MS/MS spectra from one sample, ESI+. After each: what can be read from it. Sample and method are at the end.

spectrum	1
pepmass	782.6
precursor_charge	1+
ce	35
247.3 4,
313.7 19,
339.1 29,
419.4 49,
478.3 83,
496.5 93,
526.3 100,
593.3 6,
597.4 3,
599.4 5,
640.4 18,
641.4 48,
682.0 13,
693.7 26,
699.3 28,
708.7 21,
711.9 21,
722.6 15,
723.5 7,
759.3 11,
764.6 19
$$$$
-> Best ion formula, uncertain: C44H81NO8P+. This scan alone may not settle the call. Retention time: 39.9 min.

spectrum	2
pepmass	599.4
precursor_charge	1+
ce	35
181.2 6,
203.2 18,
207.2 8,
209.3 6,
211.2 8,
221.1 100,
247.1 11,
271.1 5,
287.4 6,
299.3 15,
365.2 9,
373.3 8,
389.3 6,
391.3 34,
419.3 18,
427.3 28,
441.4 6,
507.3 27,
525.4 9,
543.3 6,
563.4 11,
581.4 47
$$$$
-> Best ion formula, uncertain: C40H55O4+. This spectrum alone may not be enough to confirm it. Retention time: 40.0 min.

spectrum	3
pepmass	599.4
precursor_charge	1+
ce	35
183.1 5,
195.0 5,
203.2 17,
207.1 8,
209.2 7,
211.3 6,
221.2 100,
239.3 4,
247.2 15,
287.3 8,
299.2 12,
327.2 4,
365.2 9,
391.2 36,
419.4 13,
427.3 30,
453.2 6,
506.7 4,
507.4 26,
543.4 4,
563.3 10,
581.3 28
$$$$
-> Best ion formula, uncertain: C40H55O4+. This spectrum alone may not be enough to confirm it. Retention time: 40.0 min.

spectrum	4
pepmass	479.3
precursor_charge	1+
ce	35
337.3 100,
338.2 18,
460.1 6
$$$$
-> A weak lead: LPE 18:2, C23H44NO7P, [M+H]+. What was isolated is the M+1 isotope of that ion. (p = 0.65). Retention time: 39.9 min.

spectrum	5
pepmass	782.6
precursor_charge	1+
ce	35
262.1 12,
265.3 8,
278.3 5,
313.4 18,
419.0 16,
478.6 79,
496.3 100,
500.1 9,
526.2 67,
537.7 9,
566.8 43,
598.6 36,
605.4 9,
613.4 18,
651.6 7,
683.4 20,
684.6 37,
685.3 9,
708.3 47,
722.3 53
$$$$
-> Best ion formula, uncertain: C44H81NO8P+. This scan alone may not settle the call. Retention time: 39.8 min.

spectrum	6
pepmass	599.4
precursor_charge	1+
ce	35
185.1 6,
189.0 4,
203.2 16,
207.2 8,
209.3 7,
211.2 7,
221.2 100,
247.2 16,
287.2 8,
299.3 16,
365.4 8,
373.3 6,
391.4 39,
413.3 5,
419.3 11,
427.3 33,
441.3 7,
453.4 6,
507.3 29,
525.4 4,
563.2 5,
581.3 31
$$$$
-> Best ion formula, uncertain: C40H55O4+. This spectrum alone may not be enough to confirm it. Retention time: 39.9 min.

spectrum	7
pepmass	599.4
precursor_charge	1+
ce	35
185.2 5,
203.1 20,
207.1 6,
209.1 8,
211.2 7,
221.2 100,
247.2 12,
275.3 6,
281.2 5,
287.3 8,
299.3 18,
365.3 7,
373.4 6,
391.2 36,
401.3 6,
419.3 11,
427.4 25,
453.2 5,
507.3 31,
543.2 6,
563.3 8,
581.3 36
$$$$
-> Best ion formula, uncertain: C40H55O4+. This spectrum alone may not be enough to confirm it. Retention time: 39.9 min.

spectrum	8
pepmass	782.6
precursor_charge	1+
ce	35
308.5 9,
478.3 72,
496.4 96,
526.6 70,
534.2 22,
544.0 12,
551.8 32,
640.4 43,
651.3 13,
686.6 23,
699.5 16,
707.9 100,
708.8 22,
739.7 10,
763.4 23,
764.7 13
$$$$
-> Best ion formula, uncertain: C44H81NO8P+. This scan alone may not settle the call. Retention time: 39.8 min.

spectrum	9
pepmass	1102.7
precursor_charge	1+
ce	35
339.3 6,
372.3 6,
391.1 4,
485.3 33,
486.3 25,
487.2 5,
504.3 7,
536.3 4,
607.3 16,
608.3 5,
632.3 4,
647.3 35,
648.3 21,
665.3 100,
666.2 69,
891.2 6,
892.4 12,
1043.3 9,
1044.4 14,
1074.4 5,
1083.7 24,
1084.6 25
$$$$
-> Tentatively Aureobasidin A, CCC(C)C1NC(=O)C2CCCN2C(=O)C(Cc2ccccc2)N(C)C(=O)C(Cc2ccccc2)NC(=O)C(C(C)C)N(C)C(=O)C(C(C)CC)OC(=O)C(C(C)(C)O)N(C)C(=O)C(CC(C)C)NC(=O)C(C(C)C)N(C)C1=O or a related isomer (C60H92N8O11, [M+H]+). What was isolated is the M+1 isotope of that ion. (p = 0.52) The spectrum may be mixed. Retention time: 39.7 min.

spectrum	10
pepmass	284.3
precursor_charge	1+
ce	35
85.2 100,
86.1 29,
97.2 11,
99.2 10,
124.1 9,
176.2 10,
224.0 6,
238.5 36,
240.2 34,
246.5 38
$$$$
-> Best ion formula, uncertain: C19H42N+. This spectrum alone may not be enough to confirm it. Retention time: 40.0 min.

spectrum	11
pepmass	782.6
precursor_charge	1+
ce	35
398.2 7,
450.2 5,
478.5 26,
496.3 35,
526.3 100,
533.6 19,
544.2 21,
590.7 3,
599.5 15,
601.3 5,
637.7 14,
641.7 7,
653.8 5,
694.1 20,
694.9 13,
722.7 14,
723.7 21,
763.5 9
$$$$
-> Best ion formula, uncertain: C44H81NO8P+. This scan alone may not settle the call. Retention time: 39.9 min.

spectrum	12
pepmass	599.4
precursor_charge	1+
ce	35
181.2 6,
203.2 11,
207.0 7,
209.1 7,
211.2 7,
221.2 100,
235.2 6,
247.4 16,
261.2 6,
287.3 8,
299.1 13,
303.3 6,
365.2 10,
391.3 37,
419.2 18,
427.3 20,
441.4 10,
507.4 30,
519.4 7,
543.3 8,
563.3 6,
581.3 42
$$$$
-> Best ion formula, uncertain: C40H55O4+. This spectrum alone may not be enough to confirm it. Retention time: 40.0 min.

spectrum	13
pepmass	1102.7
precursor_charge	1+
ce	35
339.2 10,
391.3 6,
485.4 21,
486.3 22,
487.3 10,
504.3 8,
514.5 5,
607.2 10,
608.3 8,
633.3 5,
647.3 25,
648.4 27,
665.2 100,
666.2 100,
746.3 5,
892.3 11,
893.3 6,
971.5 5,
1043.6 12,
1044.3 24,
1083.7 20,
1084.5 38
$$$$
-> Tentatively Aureobasidin A, CCC(C)C1NC(=O)C2CCCN2C(=O)C(Cc2ccccc2)N(C)C(=O)C(Cc2ccccc2)NC(=O)C(C(C)C)N(C)C(=O)C(C(C)CC)OC(=O)C(C(C)(C)O)N(C)C(=O)C(CC(C)C)NC(=O)C(C(C)C)N(C)C1=O or a related isomer (C60H92N8O11, [M+H]+). What was isolated is the M+1 isotope of that ion. (p = 0.52). Retention time: 40.3 min.

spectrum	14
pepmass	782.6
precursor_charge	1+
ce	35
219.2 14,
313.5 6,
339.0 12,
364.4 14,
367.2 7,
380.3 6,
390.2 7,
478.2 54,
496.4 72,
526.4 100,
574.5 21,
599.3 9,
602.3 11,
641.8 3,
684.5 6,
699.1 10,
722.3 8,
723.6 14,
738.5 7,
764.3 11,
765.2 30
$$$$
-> Best ion formula, uncertain: C44H81NO8P+. This scan alone may not settle the call. (p = 0.73). Retention time: 39.9 min.

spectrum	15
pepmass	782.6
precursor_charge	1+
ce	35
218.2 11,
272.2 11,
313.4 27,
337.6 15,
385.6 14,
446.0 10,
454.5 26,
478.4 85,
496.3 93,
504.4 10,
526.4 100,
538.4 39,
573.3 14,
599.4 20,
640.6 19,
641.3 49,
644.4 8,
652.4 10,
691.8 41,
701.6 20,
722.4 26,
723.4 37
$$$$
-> Best ion formula, uncertain: C44H81NO8P+. This scan alone may not settle the call. (p = 0.73). Retention time: 40.0 min.

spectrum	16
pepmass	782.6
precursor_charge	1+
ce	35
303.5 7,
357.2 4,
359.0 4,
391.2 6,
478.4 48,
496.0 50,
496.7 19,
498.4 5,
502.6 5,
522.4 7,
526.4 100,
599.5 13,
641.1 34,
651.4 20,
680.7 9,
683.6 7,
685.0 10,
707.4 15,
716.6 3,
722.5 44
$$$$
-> Best ion formula, uncertain: C44H81NO8P+. This scan alone may not settle the call. Retention time: 39.8 min.

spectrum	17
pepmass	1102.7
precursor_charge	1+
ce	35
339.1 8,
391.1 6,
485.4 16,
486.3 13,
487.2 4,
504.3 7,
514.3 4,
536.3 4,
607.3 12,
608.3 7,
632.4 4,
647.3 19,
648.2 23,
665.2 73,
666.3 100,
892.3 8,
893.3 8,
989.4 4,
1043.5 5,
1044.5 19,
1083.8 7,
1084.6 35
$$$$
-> Tentatively Aureobasidin A, CCC(C)C1NC(=O)C2CCCN2C(=O)C(Cc2ccccc2)N(C)C(=O)C(Cc2ccccc2)NC(=O)C(C(C)C)N(C)C(=O)C(C(C)CC)OC(=O)C(C(C)(C)O)N(C)C(=O)C(CC(C)C)NC(=O)C(C(C)C)N(C)C1=O or a related isomer (C60H92N8O11, [M+H]+). What was isolated is the M+1 isotope of that ion. (p = 0.52). Retention time: 40.2 min.

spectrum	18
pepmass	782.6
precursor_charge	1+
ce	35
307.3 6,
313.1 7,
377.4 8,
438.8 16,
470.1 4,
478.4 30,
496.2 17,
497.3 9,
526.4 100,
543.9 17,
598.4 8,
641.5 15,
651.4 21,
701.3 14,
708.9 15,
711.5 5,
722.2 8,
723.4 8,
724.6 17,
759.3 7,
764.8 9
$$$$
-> Best ion formula, uncertain: C44H81NO8P+. This scan alone may not settle the call. (p = 0.73). Retention time: 39.8 min.

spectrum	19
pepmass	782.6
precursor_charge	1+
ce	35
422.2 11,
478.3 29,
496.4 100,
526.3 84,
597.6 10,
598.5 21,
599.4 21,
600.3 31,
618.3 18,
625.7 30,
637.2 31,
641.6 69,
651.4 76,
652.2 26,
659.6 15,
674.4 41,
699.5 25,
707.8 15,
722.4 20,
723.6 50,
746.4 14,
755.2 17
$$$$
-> Best ion formula, uncertain: C44H81NO8P+. This scan alone may not settle the call. Retention time: 39.7 min.

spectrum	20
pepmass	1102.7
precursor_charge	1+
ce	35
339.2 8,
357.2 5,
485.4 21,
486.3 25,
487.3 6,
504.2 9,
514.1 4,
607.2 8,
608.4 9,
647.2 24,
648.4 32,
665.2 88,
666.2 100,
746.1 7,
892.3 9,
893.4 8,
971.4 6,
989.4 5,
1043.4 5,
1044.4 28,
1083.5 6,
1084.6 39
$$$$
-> Tentatively Aureobasidin A, CCC(C)C1NC(=O)C2CCCN2C(=O)C(Cc2ccccc2)N(C)C(=O)C(Cc2ccccc2)NC(=O)C(C(C)C)N(C)C(=O)C(C(C)CC)OC(=O)C(C(C)(C)O)N(C)C(=O)C(CC(C)C)NC(=O)C(C(C)C)N(C)C1=O or a related isomer (C60H92N8O11, [M+H]+). What was isolated is the M+1 isotope of that ion. (p = 0.52). Retention time: 40.2 min.

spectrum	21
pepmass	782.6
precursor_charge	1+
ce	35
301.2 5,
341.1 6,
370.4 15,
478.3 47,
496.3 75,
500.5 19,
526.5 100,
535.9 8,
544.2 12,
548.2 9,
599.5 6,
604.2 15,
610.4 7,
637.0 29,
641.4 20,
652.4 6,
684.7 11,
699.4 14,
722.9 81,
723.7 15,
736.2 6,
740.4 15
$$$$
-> Best ion formula, uncertain: C44H81NO8P+. This scan alone may not settle the call. (p = 0.73). Retention time: 39.9 min.

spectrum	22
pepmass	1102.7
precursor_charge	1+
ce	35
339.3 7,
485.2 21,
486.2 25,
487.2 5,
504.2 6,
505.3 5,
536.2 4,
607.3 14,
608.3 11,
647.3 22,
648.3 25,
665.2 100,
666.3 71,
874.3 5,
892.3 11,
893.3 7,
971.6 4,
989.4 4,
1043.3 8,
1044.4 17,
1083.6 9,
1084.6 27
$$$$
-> Tentatively Aureobasidin A, CCC(C)C1NC(=O)C2CCCN2C(=O)C(Cc2ccccc2)N(C)C(=O)C(Cc2ccccc2)NC(=O)C(C(C)C)N(C)C(=O)C(C(C)CC)OC(=O)C(C(C)(C)O)N(C)C(=O)C(CC(C)C)NC(=O)C(C(C)C)N(C)C1=O or a related isomer (C60H92N8O11, [M+H]+). What was isolated is the M+1 isotope of that ion. (p = 0.52) The spectrum may be mixed. Retention time: 39.7 min.

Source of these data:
Source given for the study: Spinacia oleracea
Mass spectrometer: LTQ-FT (Thermo Fisher Scientific)
This injection: cultivar: Wasesaradaakari; treatment: UV cut film; organism: Spinacia oleracea; tissue: leaf
Repository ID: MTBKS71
